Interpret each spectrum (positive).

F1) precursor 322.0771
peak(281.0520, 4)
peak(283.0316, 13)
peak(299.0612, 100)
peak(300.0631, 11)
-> Reads as siloxane background ion. It comes off at 9.5 min.

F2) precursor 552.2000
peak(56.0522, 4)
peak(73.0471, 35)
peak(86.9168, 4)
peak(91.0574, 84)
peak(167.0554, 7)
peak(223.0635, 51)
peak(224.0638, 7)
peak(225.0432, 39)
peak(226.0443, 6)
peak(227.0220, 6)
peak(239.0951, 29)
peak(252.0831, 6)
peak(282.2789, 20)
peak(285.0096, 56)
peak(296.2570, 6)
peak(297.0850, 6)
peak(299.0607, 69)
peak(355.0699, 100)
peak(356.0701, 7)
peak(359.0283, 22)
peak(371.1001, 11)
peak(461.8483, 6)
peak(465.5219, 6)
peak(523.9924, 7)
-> Reads as siloxane background ion. It comes off at 9.5 min.

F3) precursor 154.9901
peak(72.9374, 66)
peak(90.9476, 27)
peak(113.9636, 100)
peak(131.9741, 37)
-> Reads as inorganic or metal-containing ion. It comes off at 9.5 min.

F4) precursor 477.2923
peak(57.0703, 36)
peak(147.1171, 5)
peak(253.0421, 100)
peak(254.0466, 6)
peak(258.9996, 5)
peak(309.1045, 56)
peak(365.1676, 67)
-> Peaks explained: 365.1676 C20H27FO3P+, 309.1045 C16H19FO3P+, 57.0703 C4H9+. Tentative composition C28H43FO3P+. It comes off at 9.5 min.
Chance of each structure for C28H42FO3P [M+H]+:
  CC(C)(C)c1ccc(OP(=O)(F)Oc2ccc(C(C)(C)C)cc2C(C)(C)C)c(C(C)(C)C)c1: 49%
  something else: 51%

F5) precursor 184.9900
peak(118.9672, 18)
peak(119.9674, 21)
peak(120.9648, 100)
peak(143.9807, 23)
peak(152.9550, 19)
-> Reads as inorganic or metal-containing ion. It comes off at 9.5 min.

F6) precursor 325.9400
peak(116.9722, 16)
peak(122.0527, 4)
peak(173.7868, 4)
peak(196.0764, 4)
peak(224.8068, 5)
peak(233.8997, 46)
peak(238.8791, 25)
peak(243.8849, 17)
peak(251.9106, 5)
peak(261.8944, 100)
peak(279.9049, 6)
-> Reads as inorganic or metal-containing ion. It comes off at 9.5 min.

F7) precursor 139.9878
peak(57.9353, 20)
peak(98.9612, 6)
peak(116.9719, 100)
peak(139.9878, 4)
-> Reads as inorganic or metal-containing ion. It comes off at 9.6 min.

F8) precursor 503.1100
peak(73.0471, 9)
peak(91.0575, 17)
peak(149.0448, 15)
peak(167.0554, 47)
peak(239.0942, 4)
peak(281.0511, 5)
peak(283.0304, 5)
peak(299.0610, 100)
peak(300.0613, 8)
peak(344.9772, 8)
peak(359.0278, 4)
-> Reads as siloxane background ion. It comes off at 9.6 min.

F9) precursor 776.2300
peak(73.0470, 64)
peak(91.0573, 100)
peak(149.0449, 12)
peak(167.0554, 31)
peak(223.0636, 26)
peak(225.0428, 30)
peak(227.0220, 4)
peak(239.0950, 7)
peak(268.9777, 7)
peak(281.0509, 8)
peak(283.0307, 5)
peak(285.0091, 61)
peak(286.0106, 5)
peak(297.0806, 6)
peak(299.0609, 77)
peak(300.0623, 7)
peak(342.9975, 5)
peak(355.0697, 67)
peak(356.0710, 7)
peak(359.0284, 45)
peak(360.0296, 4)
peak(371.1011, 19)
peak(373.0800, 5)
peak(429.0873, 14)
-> Reads as siloxane background ion. It comes off at 9.6 min.

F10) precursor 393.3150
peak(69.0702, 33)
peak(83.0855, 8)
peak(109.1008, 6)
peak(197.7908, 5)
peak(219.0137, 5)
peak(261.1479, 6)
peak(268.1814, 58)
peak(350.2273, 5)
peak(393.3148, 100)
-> Tentative composition C28H41O+. A better scan would help confirm this. It comes off at 9.7 min.

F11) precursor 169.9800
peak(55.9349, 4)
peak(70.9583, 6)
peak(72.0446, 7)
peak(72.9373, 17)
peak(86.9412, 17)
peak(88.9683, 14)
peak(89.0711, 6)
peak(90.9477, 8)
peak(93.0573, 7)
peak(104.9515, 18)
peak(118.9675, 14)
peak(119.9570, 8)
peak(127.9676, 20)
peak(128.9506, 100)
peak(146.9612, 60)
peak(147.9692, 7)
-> Reads as inorganic or metal-containing ion. It comes off at 9.7 min.

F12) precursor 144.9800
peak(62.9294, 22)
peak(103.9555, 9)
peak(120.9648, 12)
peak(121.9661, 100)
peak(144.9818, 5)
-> Reads as inorganic or metal-containing ion. It comes off at 9.7 min.

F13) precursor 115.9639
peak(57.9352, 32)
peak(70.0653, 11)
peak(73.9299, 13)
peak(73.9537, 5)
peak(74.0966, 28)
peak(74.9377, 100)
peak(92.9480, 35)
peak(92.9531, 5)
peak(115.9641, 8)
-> Reads as inorganic or metal-containing ion. It comes off at 9.7 min.

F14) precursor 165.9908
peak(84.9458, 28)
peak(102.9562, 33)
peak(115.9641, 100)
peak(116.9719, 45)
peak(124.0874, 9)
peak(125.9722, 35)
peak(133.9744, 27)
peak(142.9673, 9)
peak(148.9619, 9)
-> Reads as inorganic or metal-containing ion. It comes off at 9.7 min.

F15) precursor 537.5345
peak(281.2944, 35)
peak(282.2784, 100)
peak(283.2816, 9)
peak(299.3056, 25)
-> Assigned ions: 299.3056 C18H39N2O+, 282.2784 C18H36NO+, 281.2944 C18H37N2+. Tentatively N-[2-(hexadecanoylamino)ethyl]hexadecanamide, CCCCCCCCCCCCCCCC(=O)NCCNC(=O)CCCCCCCCCCCCCCC or a related isomer (C34H68N2O2, [M+H]+). Likely class: Fatty Acyls. It comes off at 9.7 min.
Chance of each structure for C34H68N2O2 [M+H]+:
  N-[2-(hexadecanoylamino)ethyl]hexadecanamide, CCCCCCCCCCCCCCCC(=O)NCCNC(=O)CCCCCCCCCCCCCCC: 68%
  something else: 32%

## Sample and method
Organism: Mus musculus
MS platform: Q Exactive
Sleep: ad libitum
Treatment: MV
Material: stool
Strain: C57BL/6N
Time: necropsy
Method: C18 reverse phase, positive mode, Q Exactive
Latitude and longitude as deposited: 42.06 N, 87.67 W
Extract: methanol-water (1:1)
Data set: ONR Primary - Stool
